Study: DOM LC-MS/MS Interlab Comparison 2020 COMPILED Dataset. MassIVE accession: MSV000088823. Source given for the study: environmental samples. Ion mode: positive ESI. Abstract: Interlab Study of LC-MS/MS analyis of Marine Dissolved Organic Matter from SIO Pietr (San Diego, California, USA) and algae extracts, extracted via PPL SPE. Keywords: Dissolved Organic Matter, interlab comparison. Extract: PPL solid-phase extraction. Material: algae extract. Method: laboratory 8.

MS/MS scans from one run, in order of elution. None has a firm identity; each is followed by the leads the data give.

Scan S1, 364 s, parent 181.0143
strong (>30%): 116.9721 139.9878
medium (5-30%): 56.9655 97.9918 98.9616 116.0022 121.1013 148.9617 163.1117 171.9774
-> Reads as inorganic or metal-containing ion.

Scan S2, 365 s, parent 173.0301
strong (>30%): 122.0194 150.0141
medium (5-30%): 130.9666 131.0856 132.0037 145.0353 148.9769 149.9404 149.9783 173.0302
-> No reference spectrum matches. Formula: undetermined.

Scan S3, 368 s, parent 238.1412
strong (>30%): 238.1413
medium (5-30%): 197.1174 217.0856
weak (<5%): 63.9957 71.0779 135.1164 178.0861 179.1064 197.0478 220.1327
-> Tentative composition C11H21NNaO3+. This ion alone may not settle the call.

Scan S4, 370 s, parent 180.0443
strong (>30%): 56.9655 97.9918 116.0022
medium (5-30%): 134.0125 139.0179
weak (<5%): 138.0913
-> Reads as calcium adduct ion (CaC6H10N3O+).

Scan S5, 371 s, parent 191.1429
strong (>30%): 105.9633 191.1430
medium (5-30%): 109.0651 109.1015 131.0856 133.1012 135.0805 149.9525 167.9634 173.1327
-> Peaks explained: 173.1327 C13H17+, 135.0805 C9H11O+. Composition C13H19O+; not identified further.

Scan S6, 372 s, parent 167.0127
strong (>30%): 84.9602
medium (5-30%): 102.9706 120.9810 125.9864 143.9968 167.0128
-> Reads as inorganic or metal-containing ion.

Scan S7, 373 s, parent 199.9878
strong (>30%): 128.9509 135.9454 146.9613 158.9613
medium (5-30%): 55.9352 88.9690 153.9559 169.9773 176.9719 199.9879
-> Reads as inorganic or metal-containing ion.

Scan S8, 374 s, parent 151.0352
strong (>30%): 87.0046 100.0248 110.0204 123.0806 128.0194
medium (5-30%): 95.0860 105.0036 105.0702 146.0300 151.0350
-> Reads as magnesium adduct ion (MgC5H7N2O2+). A better scan would help confirm this.
